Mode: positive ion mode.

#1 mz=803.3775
187.1074  100 [C8H15N2O3+]
189.0851  9
199.1089  15
204.0866  8
282.1467  7
288.1582  7
298.1437  8
300.1191  10
318.1327  14
367.2027  14
385.2076  71
386.2163  21
401.1619  15
419.1758  29
486.2602  11
498.2229  7
516.2277  9
617.2805  26
618.2825  10
785.3710  8
786.3713  7
803.3770  46 [C32H60N8NaO10S2+ (precursor)]
Identity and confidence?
Ion formula probably C32H60N8NaO10S2+. Another ion of the same compound would help confirm this. (p = 0.51). It comes off at 3.1 min.

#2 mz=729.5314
161.1311  6
207.1417  4
223.1029  3
233.1521  3
253.1916  4
255.2103  45 [C19H27+]
256.2145  5
273.2239  7
284.2482  4
293.2274  3
311.2376  16 [C22H31O+]
312.2452  4
329.2487  100 [C22H33O2+]
330.2532  21
347.2578  31 [C22H35O3+]
348.2618  8
369.2403  5
387.2485  3
Annotation?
Ion formula probably C44H73O8+. (p = 0.58). It comes off at 5.8 min.

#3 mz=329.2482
93.0706  12 [C7H9+]
95.0859  11 [C7H11+]
105.0692  18 [C8H9+]
107.0871  12
119.0859  22 [C9H11+]
121.1015  28 [C9H13+]
133.1017  22 [C10H13+ (C12H20O2 lost)]
145.1011  23 [C11H13+ (C11H20O2 lost)]
147.1162  35 [C11H15+ (C11H18O2 lost)]
159.1171  37 [C12H15+ (C10H18O2 lost)]
161.1329  33 [C12H17+ (C10H16O2 lost)]
173.1333  19 [C13H17+ (C9H16O2 lost)]
175.1482  16 [C13H19+ (C9H14O2 lost)]
199.1489  11 [C15H19+ (C7H14O2 lost)]
208.1003  9
238.1109  10
253.1957  16 [C19H25+ (C3H8O2 lost)]
255.2101  100
256.2131  26
268.1221  14
298.1329  9
329.2463  24 [C22H33O2+ (precursor)]
Which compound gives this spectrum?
Ion formula C22H33O2+; adduct and structure open. Likely class: Steroids and steroid derivatives. (p = 1.00). It comes off at 5.4 min.

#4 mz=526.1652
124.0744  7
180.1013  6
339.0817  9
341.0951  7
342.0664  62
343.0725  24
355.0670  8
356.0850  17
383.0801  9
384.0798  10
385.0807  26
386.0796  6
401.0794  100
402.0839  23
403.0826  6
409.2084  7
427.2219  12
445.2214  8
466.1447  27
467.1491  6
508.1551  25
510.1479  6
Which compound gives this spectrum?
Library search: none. No formula scored well. Precursor loses H2O to 508.1551, C2H4O2 to 466.1447. It comes off at 4.9 min.

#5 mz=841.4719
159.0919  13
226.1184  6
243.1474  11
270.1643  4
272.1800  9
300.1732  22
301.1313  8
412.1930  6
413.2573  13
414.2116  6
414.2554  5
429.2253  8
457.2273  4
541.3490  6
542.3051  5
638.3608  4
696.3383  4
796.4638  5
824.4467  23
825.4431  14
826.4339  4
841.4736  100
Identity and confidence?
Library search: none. No formula scored well. Precursor loses NH3 to 824.4467. By mass alone: 159.0919 C10H11N2+. Commonly read as 159.0919 (tryptophan immonium), though other structures fit. It comes off at 5.2 min.

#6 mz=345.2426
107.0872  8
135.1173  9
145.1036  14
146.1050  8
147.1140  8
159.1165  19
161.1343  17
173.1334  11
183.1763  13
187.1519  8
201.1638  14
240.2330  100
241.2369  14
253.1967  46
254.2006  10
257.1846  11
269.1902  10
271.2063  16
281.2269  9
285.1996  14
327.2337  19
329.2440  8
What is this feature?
Ion formula probably C22H33O3+. Some main peaks are unassigned, so the spectrum may be mixed. It comes off at 5.5 min.

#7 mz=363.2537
107.0874  19
109.1011  10 [C8H13+]
119.0854  22 [C9H11+]
123.1181  12 [C9H15+]
133.1017  29 [C10H13+]
135.1163  20 [C10H15+]
145.1019  14 [C11H13+]
147.1168  17 [C11H15+]
157.1022  11 [C12H13+]
159.1187  13
161.1327  15 [C12H17+]
171.1167  17 [C13H15+ (C9H20O4 lost)]
173.1336  37 [C13H17+ (C9H18O4 lost)]
185.1329  14 [C14H17+ (C8H18O4 lost)]
187.1495  31 [C14H19+ (C8H16O4 lost)]
199.1456  10
241.1964  10 [C18H25+ (C4H10O4 lost)]
281.2269  52 [C21H29+ (CH6O4 lost)]
299.2372  100 [C21H31O+ (CH2O2 + H2O lost)]
300.2409  18
317.2476  43 [C21H33O2+ (CH2O2 lost)]
345.2387  13
Annotation?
Likely formula C22H34O4 ([M+H]+, ion C22H35O4+). (p = 0.89). It comes off at 5.2 min.

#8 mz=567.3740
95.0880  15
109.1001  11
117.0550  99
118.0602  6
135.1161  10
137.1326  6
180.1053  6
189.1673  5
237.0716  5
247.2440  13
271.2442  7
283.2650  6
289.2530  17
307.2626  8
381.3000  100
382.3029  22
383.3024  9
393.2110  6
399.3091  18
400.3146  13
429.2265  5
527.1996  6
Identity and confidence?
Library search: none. No formula scored well. By mass alone: 137.1326 C10H17+, 117.0550 C5H9O3+. It comes off at 5.1 min.

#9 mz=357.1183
97.0286  5 [C5H5O2+]
111.0468  5
123.0447  82 [C7H7O2+]
124.0482  15
125.0475  5
129.1046  5
137.0627  6
143.1181  8
165.0549  100 [C9H9O3+ (C7H12O6 lost)]
166.0571  9
167.0622  7
Which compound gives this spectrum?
Ion formula probably C16H21O9+. Another ion of the same compound would help confirm this. (p = 0.68). It comes off at 3.2 min.

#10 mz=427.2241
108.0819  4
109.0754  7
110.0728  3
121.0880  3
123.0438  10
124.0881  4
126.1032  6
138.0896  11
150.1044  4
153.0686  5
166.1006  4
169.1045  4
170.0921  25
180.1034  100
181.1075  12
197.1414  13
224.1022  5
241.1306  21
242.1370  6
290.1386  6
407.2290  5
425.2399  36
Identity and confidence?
Ion formula C24H31N2O5+; adduct and structure open. A better scan would help confirm this. It comes off at 3.6 min.

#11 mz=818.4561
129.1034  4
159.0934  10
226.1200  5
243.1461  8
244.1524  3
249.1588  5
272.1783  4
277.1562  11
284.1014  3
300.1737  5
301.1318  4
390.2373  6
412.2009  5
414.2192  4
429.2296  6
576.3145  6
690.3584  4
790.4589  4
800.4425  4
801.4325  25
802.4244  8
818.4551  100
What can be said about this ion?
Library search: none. No formula scored well. Precursor loses CO to 790.4589. It comes off at 4.9 min.

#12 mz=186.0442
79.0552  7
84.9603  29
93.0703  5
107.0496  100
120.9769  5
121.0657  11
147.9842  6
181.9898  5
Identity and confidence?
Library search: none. No formula scored well. By mass alone: 121.0657 C8H9O+, 107.0496 C7H7O+. It comes off at 3.5 min.

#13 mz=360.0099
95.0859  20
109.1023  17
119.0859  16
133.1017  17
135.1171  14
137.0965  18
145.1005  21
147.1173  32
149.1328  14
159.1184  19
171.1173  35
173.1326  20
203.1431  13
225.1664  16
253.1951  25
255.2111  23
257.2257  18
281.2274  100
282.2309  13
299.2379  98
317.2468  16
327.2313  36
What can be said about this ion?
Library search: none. No formula scored well. By mass alone: 149.1328 C11H17+, 147.1173 C11H15+, 137.0965 C9H13O+, 135.1171 C10H15+, 133.1017 C10H13+, 119.0859 C9H11+, 95.0859 C7H11+. It comes off at 5.6 min.

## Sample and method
Organism or sample type: Acinonyx jubatus
Instrument: maXis
Health: healthy
Treatment: diet change to new meat diet
Method: C18 positive ESI maXis
Time: DAY 3
Material: feces
Project: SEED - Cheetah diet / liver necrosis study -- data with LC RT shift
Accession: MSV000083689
